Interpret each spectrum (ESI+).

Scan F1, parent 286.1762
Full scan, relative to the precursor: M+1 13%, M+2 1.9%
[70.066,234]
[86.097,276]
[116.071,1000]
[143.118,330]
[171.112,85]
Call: [M+H]+ of C13H23N3O4; a weak lead is Ala-Val-Pro, CC(N)C(=O)NC(C(=O)N1CCCC1C(=O)O)C(C)C or something close to it. Class: Carboxylic acids and derivatives. Confidence 0.51. RT = 5.3 min Energy setting: 30.
Annotated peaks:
- 70.066: C4H8N+
- 86.097: C5H12N+
- 116.071: C5H10NO2+
- 143.118: C7H15N2O+
- 171.112: C8H15N2O2+
Ranked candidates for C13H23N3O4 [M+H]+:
- Ala-Val-Pro, CC(N)C(=O)NC(C(=O)N1CCCC1C(=O)O)C(C)C 0.51
- Val-Ala-Pro, CC(NC(=O)C(N)C(C)C)C(=O)N1CCCC1C(=O)O 0.04
- CC(C)CC(N)C(=O)NCC(=O)N1CCCC1C(=O)O 0.04
- other 0.41

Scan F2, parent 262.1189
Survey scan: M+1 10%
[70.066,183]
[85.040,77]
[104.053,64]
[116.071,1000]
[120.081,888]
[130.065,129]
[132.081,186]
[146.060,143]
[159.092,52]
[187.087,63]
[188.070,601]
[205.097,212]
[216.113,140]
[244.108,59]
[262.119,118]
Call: [M+H]+ of C13H15N3O3; probably Glycyl-tryptophan, NCC(=O)NC(Cc1c[nH]c2ccccc12)C(=O)O or a near isomer. Class: Carboxylic acids and derivatives. Confidence 0.71. RT = 5.3 min Energy setting: 30.
Annotated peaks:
- 70.066: C4H8N+
- 85.040: C3H5N2O+
- 116.071: C5H10NO2+
- 120.081: C8H10N+
- 130.065: C9H8N+
- 132.081: C9H10N+
- 146.060: C9H8NO+
- 159.092: C10H11N2+
- 187.087: C11H11N2O+
- 188.070: C11H10NO2+
- 205.097: C11H13N2O2+
- 216.113: C12H14N3O+
- 244.108: C13H14N3O2+
- 262.119: C13H16N3O3+ (precursor)
Ranked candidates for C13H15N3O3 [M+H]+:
- Glycyl-tryptophan, NCC(=O)NC(Cc1c[nH]c2ccccc12)C(=O)O 0.71
- other 0.29

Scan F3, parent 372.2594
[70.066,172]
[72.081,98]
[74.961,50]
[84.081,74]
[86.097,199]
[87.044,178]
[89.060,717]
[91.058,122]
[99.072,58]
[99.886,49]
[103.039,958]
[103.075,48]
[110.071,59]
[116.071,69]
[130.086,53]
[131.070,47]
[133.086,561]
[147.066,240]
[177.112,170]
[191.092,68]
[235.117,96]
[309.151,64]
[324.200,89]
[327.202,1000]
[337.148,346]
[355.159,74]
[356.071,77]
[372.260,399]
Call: Tentative composition C16H38NO8+. Confidence 0.51. The spectrum may be mixed. RT = 5.3 min Energy setting: 30.
Annotated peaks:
- 87.044: C4H7O2+
- 89.060: C4H9O2+
- 103.039: C4H7O3+
- 103.075: C5H11O2+
- 131.070: C6H11O3+
- 147.066: C6H11O4+
- 177.112: C8H17O4+
- 191.092: C8H15O5+
- 327.202: C14H31O8+
- 372.260: C16H38NO8+ (precursor)

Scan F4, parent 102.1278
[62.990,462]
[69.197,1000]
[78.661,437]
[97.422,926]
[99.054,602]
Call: Tentative composition C6H16N+. A better scan would help confirm this. Much of the strong signal is not assigned to this ion. The spectrum may be mixed. RT = 5.3 min Energy setting: 30.

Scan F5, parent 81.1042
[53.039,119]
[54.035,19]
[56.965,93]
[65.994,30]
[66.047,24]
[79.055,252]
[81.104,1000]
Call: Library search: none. No confident formula. The spectrum may be mixed. RT = 5.4 min Energy setting: 30.

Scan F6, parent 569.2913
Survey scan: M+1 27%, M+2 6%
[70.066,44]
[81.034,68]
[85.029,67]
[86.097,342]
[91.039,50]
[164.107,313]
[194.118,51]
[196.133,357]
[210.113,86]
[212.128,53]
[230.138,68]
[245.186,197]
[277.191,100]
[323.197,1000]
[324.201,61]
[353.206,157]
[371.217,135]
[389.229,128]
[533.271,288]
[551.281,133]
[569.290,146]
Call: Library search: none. No confident formula. Losses from the precursor: H2O to 551.281, 2 H2O to 533.271, C6H12O6 to 389.229, C12H20O10 to 245.186. By mass alone: 164.107 C10H14NO+, 86.097 C5H12N+, 85.029 C4H5O2+, 81.034 C5H5O+. RT = 5.4 min Energy setting: 30.

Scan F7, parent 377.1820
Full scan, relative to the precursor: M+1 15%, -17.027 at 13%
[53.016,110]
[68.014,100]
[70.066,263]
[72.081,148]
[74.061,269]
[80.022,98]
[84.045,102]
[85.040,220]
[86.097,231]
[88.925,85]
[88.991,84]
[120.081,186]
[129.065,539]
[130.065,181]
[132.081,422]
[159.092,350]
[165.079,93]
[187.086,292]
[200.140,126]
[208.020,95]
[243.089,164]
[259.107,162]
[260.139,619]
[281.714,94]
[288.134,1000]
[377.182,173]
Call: [M+H]+ of C18H24N4O5; a weak lead is CC(NC(=O)C(Cc1c[nH]c2ccccc12)NC(=O)C(N)C(C)O)C(=O)O or something close to it. Confidence 0.53. RT = 5.4 min Energy setting: 30.
Annotated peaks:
- 70.066: C4H8N+
- 72.081: C4H10N+
- 74.061: C3H8NO+
- 84.045: C4H6NO+
- 85.040: C3H5N2O+
- 86.097: C5H12N+
- 120.081: C8H10N+
- 129.065: C5H9N2O2+
- 130.065: C9H8N+
- 132.081: C9H10N+
- 159.092: C10H11N2+
- 187.086: C11H11N2O+
- 200.140: C9H18N3O2+
- 259.107: C14H15N2O3+
- 260.139: C14H18N3O2+
- 288.134: C15H18N3O3+
- 377.182: C18H25N4O5+ (precursor)
Ranked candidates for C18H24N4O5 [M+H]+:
- CC(NC(=O)C(Cc1c[nH]c2ccccc12)NC(=O)C(N)C(C)O)C(=O)O 0.53
- other 0.47

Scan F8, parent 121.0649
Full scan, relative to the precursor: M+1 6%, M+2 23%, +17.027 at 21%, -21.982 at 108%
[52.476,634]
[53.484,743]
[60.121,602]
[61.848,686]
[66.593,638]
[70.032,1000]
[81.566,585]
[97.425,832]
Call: Tentative composition C8H9O+. May be an in-source fragment. Much of the strong signal is not assigned to this ion. RT = 5.4 min Energy setting: 30.

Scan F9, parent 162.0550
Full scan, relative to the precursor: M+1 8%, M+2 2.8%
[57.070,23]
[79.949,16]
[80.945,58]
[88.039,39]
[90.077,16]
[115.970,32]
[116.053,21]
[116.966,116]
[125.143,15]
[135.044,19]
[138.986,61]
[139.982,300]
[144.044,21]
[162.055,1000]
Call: The ion is C9H8NO2+. A better scan would help confirm this. RT = 5.4 min Energy setting: 30.

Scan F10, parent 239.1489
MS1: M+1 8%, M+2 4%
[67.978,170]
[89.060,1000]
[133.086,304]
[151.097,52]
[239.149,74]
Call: [M+H]+ of C10H22O6, probably pentaethylene glycol, OCCOCCOCCOCCOCCO. Class: Organooxygen compounds. Confidence 0.88. RT = 5.4 min Energy setting: 30.
Annotated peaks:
- 89.060: C4H9O2+ (piece *CCOCCO)
- 151.097: C6H15O4+ (piece *OCCOCCOCCO)
- 239.149: C10H23O6+ (precursor)
Ranked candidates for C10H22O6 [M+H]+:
- pentaethylene glycol, OCCOCCOCCOCCOCCO 0.88
- other 0.12

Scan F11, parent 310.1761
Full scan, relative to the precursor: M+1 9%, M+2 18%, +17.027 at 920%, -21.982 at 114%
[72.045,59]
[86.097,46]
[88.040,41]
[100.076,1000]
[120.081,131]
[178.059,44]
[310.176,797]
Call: Tentative composition C15H24N3O4+. Confidence 0.66. RT = 5.4 min Energy setting: 30.
Annotated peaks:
- 72.045: C3H6NO+
- 86.097: C5H12N+
- 88.040: C3H6NO2+
- 100.076: C5H10NO+
- 120.081: C8H10N+
- 310.176: C15H24N3O4+ (precursor)
Ranked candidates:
- 2-amino-4-methoxy-5-(3-morpholin-4-ylpropoxy)benzamide, COc1cc(N)c(C(N)=O)cc1OCCCN1CCOCC1 as [M+H]+ 0.10
- 2-[(2-morpholin-4-ylacetyl)amino]-3-phenylpropanoic acid, O=C(CN1CCOCC1)NC(Cc1ccccc1)C(=O)O as [M+NH4]+ 0.09
- other 0.81

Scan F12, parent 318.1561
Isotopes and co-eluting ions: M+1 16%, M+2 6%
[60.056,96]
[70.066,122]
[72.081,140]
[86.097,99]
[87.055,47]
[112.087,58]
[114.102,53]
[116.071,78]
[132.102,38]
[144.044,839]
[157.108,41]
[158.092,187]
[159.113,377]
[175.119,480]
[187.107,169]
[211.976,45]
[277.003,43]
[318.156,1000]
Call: The ion is C14H24NO7+. A better scan would help confirm this. Confidence 0.90. RT = 5.4 min Energy setting: 30.
Annotated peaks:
- 70.066: C4H8N+
- 72.081: C4H10N+
- 86.097: C5H12N+
- 116.071: C5H10NO2+
- 132.102: C6H14NO2+
- 144.044: C9H6NO+
- 318.156: C14H24NO7+ (precursor)

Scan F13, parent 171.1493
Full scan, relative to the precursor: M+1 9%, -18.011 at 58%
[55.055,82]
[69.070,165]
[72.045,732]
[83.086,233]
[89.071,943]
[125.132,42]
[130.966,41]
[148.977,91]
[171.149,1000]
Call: Likely formula C9H18N2O ([M+H]+, ion C9H19N2O+). Confidence 0.89. RT = 5.4 min Energy setting: 30.
Annotated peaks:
- 55.055: C4H7+
- 69.070: C5H9+
- 72.045: C3H6NO+
- 83.086: C6H11+
- 89.071: C3H9N2O+
- 171.149: C9H19N2O+ (precursor)
Ranked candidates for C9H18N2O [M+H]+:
- 3-Cyclohexyl-1,1-dimethylurea, CN(C)C(=O)NC1CCCCC1 0.28
- other 0.72

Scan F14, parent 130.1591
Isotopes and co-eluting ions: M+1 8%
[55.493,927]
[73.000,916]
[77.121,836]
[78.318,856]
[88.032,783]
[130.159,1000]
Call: Tentative composition C8H20N+. A better scan would help confirm this. Much of the strong signal is not assigned to this ion. RT = 5.4 min Energy setting: 30.

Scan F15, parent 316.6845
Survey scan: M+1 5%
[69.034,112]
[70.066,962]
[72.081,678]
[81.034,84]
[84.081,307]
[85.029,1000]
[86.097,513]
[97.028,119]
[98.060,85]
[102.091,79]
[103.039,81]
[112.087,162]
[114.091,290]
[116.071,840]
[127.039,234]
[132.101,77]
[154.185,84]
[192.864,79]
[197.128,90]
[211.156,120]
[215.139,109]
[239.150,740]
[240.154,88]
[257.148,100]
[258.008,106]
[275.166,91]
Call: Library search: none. No confident formula. By mass alone: 116.071 C5H10NO2+, 114.091 C6H12NO+, 112.087 C5H10N3+, 103.039 C4H7O3+, 98.060 C5H8NO+, 97.028 C5H5O2+, 86.097 C5H12N+, 85.029 C4H5O2+, 84.081 C5H10N+, 81.034 C5H5O+, 72.081 C4H10N+, 70.066 C4H8N+, 69.034 C4H5O+. RT = 5.4 min Energy setting: 30.

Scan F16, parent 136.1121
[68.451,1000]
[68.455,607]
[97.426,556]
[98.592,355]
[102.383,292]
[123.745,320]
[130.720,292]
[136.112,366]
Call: Tentative composition C9H14N+. A better scan would help confirm this. Much of the strong signal is not assigned to this ion. The spectrum may be mixed. RT = 5.4 min Energy setting: 30.

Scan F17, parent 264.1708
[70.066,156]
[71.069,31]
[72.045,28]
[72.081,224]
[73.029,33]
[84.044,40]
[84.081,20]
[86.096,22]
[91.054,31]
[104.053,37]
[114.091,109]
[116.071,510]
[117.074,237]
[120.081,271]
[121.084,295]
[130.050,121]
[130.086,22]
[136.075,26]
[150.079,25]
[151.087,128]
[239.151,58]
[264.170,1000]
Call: Tentative composition C14H22N3O2+. A better scan would help confirm this. Confidence 0.83. The spectrum may be mixed. RT = 5.4 min Energy setting: 30.
Annotated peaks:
- 70.066: C4H8N+
- 72.045: C3H6NO+
- 72.081: C4H10N+
- 73.029: C3H5O2+
- 84.044: C4H6NO+
- 84.081: C5H10N+
- 86.096: C5H12N+
- 91.054: C7H7+
- 114.091: C6H12NO+
- 116.071: C5H10NO2+
- 120.081: C8H10N+
- 130.086: C6H12NO2+
- 136.075: C8H10NO+
- 151.087: C8H11N2O+
- 264.170: C14H22N3O2+ (precursor)

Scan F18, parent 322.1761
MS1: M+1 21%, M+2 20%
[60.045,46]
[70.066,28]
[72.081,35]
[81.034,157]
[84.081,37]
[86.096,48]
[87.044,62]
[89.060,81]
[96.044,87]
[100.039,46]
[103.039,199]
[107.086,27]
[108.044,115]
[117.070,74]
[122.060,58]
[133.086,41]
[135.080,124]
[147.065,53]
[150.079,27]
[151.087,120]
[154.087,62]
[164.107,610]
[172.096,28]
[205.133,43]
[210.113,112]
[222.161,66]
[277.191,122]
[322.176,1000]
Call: Tentative composition C16H24N3O4+. A better scan would help confirm this. Confidence 0.78. RT = 5.5 min Energy setting: 30.
Annotated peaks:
- 60.045: C2H6NO+
- 70.066: C4H8N+
- 72.081: C4H10N+
- 81.034: C5H5O+
- 84.081: C5H10N+
- 86.096: C5H12N+
- 87.044: C4H7O2+
- 96.044: C5H6NO+
- 100.039: C4H6NO2+
- 103.039: C4H7O3+
- 107.086: C8H11+
- 108.044: C6H6NO+
- 117.070: C9H9+
- 122.060: C7H8NO+
- 135.080: C9H11O+
- 147.065: C6H11O4+
- 151.087: C8H11N2O+
- 154.087: C8H12NO2+
- 164.107: C10H14NO+
- 172.096: C8H14NO3+
- 205.133: C12H17N2O+
- 210.113: C11H16NO3+
- 222.161: C12H20N3O+
- 322.176: C16H24N3O4+ (precursor)

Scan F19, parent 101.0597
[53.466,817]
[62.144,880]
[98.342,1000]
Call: Tentative composition C5H9O2+. A better scan would help confirm this. Much of the strong signal is not assigned to this ion. The spectrum may be mixed. RT = 5.5 min Energy setting: 30.

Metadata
Instrument: Thermo Scientific Q Exactive Plus
Accession: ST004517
